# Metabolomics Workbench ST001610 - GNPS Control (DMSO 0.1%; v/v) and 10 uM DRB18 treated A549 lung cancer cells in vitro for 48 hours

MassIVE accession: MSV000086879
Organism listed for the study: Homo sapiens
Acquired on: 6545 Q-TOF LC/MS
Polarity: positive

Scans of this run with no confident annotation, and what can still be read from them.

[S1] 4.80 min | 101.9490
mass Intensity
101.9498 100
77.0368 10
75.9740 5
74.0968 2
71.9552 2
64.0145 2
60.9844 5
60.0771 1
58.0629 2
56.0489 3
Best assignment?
No formula scored well. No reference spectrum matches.

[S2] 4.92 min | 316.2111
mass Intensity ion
316.2124 79 C16H30NO5+ (precursor)
217.1254 20
217.0639 3
216.1227 100 C10H18NO4+
184.1698 3
177.0986 4
176.0903 24 C7H14NO4+
159.0636 7 C7H11O4+
144.0643 3
123.1164 5 C9H15+
115.0387 6 C5H7O3+
102.0918 3
85.0641 2
84.0797 6 C5H10N+
83.0839 3
81.0714 2
What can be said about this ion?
[M+H]+ of C16H29NO5; best candidate, uncertain: COC(=O)CCC(=O)OCCN1C(C)(C)CC(O)CC1(C)C. (p = 0.64).
Chance of each structure for C16H29NO5 [M+H]+: COC(=O)CCC(=O)OCCN1C(C)(C)CC(O)CC1(C)C 64%; C=C(CC(=O)OC)OOCCN1C(C)(C)CC(O)CC1(C)C 6%; COC(=O)CCC(=O)OCCN1C(C)(C)CCC(O)C1(C)C 3%; other 27%

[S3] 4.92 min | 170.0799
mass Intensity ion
170.0811 69 C8H12NO3+ (precursor)
142.0848 7 C7H12NO2+ (loss of CO)
132.0020 6
131.9300 7
128.9411 6
128.0151 5
125.0798 19
124.0757 100 C7H10NO+ (loss of CH2O2)
120.9498 6
114.0895 12
114.0563 9
111.0423 17
107.0649 6
106.0632 22
101.9373 18
96.9597 20
96.0789 35
95.0824 6
90.9031 7
88.0138 7
86.0614 5
85.9457 15
79.0523 5
77.0350 12
71.0667 5
70.0649 55 C4H8N+
57.0688 5 C4H9+
56.9417 7
Which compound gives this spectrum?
Ion C8H12NO3+, likely [M+H]+ of C8H11NO3; structure open. (p = 0.89)

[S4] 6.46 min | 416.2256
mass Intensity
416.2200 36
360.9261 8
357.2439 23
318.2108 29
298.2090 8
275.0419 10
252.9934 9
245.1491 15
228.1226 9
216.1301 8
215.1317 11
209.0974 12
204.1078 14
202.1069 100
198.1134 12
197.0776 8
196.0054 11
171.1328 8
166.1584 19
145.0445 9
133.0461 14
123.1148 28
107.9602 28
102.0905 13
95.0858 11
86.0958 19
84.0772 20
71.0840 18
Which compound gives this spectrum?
By mass alone: 166.1584 C11H20N+, 95.0858 C7H11+, 86.0958 C5H12N+. Often a marker: 86.0958 (leucine or isoleucine immonium); isomers are possible. No formula scored well. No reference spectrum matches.

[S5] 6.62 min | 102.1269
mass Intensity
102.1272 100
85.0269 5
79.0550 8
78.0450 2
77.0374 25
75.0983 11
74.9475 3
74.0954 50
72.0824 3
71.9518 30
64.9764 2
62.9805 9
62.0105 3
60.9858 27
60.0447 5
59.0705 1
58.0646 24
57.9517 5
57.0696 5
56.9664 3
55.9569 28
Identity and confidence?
Ion C6H16N+, likely [M+H]+ of C6H15N; structure open.

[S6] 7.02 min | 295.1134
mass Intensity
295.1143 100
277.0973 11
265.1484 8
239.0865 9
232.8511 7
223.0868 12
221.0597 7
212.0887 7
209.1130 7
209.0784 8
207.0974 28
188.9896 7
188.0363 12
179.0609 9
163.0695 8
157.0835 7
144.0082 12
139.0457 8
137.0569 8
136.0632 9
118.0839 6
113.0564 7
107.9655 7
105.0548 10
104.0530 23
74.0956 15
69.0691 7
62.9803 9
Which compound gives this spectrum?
Neutral losses: C3H2O3 to 209.1130. By mass alone: 74.0956 C4H12N+, 69.0691 C5H9+. Tentative formulas, best first: C11H23N2O3S2+ (64% of fragment height). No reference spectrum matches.

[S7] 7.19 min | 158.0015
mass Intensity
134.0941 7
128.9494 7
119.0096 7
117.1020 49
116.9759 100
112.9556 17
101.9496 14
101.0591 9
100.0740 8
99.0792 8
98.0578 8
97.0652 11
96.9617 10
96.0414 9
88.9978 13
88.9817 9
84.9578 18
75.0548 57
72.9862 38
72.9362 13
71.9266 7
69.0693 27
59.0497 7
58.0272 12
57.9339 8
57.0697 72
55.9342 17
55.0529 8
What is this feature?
No formula scored well. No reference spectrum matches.

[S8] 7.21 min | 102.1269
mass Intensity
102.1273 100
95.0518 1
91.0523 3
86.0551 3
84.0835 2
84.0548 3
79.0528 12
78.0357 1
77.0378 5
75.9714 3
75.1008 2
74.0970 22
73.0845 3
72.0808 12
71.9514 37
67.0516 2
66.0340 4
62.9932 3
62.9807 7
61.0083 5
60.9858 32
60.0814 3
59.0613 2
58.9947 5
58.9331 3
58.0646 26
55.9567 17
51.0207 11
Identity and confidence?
Ion C6H16N+, likely [M+H]+ of C6H15N; structure open.
